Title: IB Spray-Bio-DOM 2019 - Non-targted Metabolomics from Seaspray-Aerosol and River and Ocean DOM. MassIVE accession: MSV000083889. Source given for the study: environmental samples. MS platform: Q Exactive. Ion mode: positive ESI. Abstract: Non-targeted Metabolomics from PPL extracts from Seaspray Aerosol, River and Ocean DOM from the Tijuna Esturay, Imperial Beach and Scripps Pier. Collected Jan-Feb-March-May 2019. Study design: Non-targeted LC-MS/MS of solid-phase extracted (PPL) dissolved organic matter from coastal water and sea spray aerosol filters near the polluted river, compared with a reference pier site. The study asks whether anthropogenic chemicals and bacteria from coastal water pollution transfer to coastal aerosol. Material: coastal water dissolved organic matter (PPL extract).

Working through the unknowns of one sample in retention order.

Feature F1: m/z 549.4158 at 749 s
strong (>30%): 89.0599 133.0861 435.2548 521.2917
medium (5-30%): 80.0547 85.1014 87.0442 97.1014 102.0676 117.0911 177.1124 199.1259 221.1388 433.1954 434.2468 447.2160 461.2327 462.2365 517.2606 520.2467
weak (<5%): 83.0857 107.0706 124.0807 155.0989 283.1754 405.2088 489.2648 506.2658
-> By mass alone: 133.0861 C6H13O3+, 117.0911 C6H13O2+, 97.1014 C7H13+, 89.0599 C4H9O2+, 87.0442 C4H7O2+, 85.1014 C6H13+. Formula: undetermined. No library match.

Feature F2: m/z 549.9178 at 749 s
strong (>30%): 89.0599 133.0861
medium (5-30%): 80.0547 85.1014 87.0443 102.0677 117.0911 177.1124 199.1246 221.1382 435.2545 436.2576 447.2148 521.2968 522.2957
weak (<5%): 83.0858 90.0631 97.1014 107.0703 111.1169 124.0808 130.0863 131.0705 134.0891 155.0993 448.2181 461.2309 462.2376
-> By mass alone: 133.0861 C6H13O3+, 117.0911 C6H13O2+, 89.0599 C4H9O2+, 87.0443 C4H7O2+, 85.1014 C6H13+. Formula: undetermined. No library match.

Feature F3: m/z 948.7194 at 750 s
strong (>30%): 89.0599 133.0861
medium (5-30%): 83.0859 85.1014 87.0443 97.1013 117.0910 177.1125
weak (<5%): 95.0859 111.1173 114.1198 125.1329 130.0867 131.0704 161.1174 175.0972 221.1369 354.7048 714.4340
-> Ion C48H102NO16+, likely [M+NH4]+ of C48H98O16; structure open. Confidence 0.89.
Structure candidates for C48H98O16 [M+NH4]+, most likely first: CCCCCCCCCCCCCCCCCCOCCOCCOCCOCCOCCOCCOCCOCCOCCOCCOCCOCCOCCOCCOCCO (0.48); something else (0.52)
Assigned peaks: 177.1125: C8H17O4+; 133.0861: C6H13O3+; 131.0704: C6H11O3+; 117.0910: C6H13O2+; 111.1173: C8H15+; 97.1013: C7H13+; 89.0599: C4H9O2+; 87.0443: C4H7O2+; 85.1014: C6H13+; 83.0859: C6H11+

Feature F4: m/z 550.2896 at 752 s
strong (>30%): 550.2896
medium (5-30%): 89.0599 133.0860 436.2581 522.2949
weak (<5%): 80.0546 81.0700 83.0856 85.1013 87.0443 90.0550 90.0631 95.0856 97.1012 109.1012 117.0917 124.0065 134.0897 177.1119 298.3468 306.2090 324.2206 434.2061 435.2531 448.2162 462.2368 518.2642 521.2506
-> Precursor loses CO to 522.2949, CH4O to 518.2642. By mass alone: 133.0860 C6H13O3+, 117.0917 C6H13O2+, 109.1012 C8H13+, 97.1012 C7H13+, 95.0856 C7H11+, 90.0550 C3H8NO2+, 89.0599 C4H9O2+, 87.0443 C4H7O2+, 85.1013 C6H13+, 83.0856 C6H11+, 81.0700 C6H9+. Tentative formulas, best first: C27H46NNaO7P+ (score 0.36, explains 100%). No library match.

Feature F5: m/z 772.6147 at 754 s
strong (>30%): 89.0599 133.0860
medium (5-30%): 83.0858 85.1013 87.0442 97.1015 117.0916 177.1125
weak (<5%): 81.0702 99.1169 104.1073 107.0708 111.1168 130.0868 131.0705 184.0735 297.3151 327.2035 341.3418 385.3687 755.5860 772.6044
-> [M+NH4]+ of C40H82O12; a weak lead is CCCCCCCCCCCCCCCCCCOCCOCCOCCOCCOCCOCCOCCOCCOCCOCCOCCO or something close to it. Confidence 0.51.
Structure candidates for C40H82O12 [M+NH4]+, most likely first: CCCCCCCCCCCCCCCCCCOCCOCCOCCOCCOCCOCCOCCOCCOCCOCCOCCO (0.51); something else (0.49)
Assigned peaks: 177.1125: C8H17O4+; 133.0860: C6H13O3+; 117.0916: C6H13O2+; 111.1168: C8H15+; 97.1015: C7H13+; 89.0599: C4H9O2+; 87.0442: C4H7O2+; 85.1013: C6H13+; 83.0858: C6H11+

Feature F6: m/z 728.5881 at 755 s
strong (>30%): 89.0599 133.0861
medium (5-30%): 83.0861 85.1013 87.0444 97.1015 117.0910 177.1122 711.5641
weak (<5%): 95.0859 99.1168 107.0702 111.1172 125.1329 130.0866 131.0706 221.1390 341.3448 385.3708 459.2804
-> [M+NH4]+ of C38H78O11; a weak lead is CCCCCCCCCCCCCCCCCCOCCOCCOCCOCCOCCOCCOCCOCCOCCOCCO or something close to it. Confidence 0.53.
Structure candidates for C38H78O11 [M+NH4]+, most likely first: CCCCCCCCCCCCCCCCCCOCCOCCOCCOCCOCCOCCOCCOCCOCCOCCO (0.53); something else (0.47)
Assigned peaks: 711.5641: C38H79O11+; 117.0910: C6H13O2+; 111.1172: C8H15+; 97.1015: C7H13+; 87.0444: C4H7O2+; 85.1013: C6H13+; 83.0861: C6H11+

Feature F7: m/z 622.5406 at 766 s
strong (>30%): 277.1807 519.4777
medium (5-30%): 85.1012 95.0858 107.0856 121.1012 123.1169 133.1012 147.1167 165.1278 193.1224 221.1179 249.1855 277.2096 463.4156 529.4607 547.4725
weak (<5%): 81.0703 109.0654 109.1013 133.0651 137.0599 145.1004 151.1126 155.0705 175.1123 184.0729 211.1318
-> Tentative composition C38H72NO5+. Confidence 0.78.
Assigned peaks: 547.4725: C35H63O4+; 529.4607: C35H61O3+; 519.4777: C34H63O3+; 463.4156: C30H55O3+; 277.1807: C17H25O3+; 249.1855: C16H25O2+; 221.1179: C13H17O3+; 193.1224: C12H17O2+; 175.1123: C12H15O+; 165.1278: C11H17O+; 151.1126: C10H15O+; 147.1167: C11H15+; 137.0599: C8H9O2+; 133.1012: C10H13+; 133.0651: C9H9O+; 123.1169: C9H15+; 121.1012: C9H13+; 109.1013: C8H13+; 109.0654: C7H9O+; 107.0856: C8H11+; 95.0858: C7H11+; 85.1012: C6H13+; 81.0703: C6H9+

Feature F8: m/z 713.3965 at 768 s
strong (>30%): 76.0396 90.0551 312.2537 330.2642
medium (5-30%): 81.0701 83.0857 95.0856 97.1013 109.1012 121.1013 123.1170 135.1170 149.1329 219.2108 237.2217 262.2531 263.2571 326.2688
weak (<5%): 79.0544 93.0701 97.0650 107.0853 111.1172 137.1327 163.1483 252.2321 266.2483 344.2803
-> By mass alone: 149.1329 C11H17+, 135.1170 C10H15+, 123.1170 C9H15+, 121.1013 C9H13+, 109.1012 C8H13+, 97.1013 C7H13+, 95.0856 C7H11+, 90.0551 C3H8NO2+, 83.0857 C6H11+, 81.0701 C6H9+, 76.0396 C2H6NO2+. Tentative formulas, best first: C46H53N2O5+ (score 0.12, explains 96%). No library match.

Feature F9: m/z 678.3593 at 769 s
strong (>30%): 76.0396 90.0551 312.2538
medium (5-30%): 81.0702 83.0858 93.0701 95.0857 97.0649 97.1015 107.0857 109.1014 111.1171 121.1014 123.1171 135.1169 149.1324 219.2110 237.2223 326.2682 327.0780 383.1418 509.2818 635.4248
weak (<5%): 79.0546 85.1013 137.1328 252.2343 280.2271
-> By mass alone: 149.1324 C11H17+, 135.1169 C10H15+, 123.1171 C9H15+, 121.1014 C9H13+, 111.1171 C8H15+, 109.1014 C8H13+, 107.0857 C8H11+, 97.1015 C7H13+, 97.0649 C6H9O+, 95.0857 C7H11+, 93.0701 C7H9+, 90.0551 C3H8NO2+, 83.0858 C6H11+, 81.0702 C6H9+, 76.0396 C2H6NO2+. Formula: undetermined. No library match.

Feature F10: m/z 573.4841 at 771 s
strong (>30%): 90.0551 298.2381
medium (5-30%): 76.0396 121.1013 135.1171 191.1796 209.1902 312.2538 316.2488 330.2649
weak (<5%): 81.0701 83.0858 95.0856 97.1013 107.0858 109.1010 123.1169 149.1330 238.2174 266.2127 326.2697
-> Tentative composition C32H65N2O6+. Confidence 0.56.
Assigned peaks: 330.2649: C18H36NO4+; 316.2488: C17H34NO4+; 312.2538: C18H34NO3+; 298.2381: C17H32NO3+; 209.1902: C14H25O+; 191.1796: C14H23+; 135.1171: C10H15+; 121.1013: C9H13+; 97.1013: C7H13+; 90.0551: C3H8NO2+; 83.0858: C6H11+; 76.0396: C2H6NO2+

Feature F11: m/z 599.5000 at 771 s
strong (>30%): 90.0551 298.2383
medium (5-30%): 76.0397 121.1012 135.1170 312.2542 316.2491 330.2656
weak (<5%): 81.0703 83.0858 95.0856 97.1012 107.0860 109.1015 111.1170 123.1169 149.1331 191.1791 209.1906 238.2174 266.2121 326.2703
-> Ion C34H67N2O6+, likely [M+NH4]+ of C34H63NO6; structure open. Confidence 0.86.
Assigned peaks: 330.2656: C18H36NO4+; 326.2703: C19H36NO3+; 316.2491: C17H34NO4+; 312.2542: C18H34NO3+; 298.2383: C17H32NO3+; 209.1906: C14H25O+; 135.1170: C10H15+; 121.1012: C9H13+; 90.0551: C3H8NO2+; 76.0397: C2H6NO2+

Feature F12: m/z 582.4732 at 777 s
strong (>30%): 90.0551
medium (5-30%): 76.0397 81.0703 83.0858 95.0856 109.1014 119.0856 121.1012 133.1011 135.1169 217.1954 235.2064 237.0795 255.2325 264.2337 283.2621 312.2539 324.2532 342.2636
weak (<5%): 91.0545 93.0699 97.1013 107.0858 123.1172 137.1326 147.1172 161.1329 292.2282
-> Ion C34H64NO6+, likely [M+H]+ of C34H63NO6; structure open. Class: Carboxylic acids and derivatives. Confidence 0.71.
Assigned peaks: 342.2636: C19H36NO4+; 324.2532: C19H34NO3+; 312.2539: C18H34NO3+; 255.2325: C16H31O2+; 235.2064: C16H27O+; 217.1954: C16H25+; 135.1169: C10H15+; 133.1011: C10H13+; 121.1012: C9H13+; 119.0856: C9H11+; 109.1014: C8H13+; 95.0856: C7H11+; 93.0699: C7H9+; 90.0551: C3H8NO2+; 83.0858: C6H11+; 81.0703: C6H9+; 76.0397: C2H6NO2+

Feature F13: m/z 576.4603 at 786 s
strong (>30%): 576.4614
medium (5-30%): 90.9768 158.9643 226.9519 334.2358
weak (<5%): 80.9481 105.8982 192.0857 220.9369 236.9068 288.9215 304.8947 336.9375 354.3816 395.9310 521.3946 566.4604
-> Ion formula C33H63NNaO5+; adduct and structure open. This scan alone may not settle the call.

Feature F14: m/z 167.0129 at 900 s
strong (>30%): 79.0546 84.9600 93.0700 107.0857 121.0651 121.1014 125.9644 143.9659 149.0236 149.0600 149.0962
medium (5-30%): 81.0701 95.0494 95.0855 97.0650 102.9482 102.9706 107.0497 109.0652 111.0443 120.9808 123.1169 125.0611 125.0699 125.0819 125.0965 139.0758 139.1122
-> Reads as inorganic or metal-containing ion. This scan alone may not settle the call. Confidence 0.78.
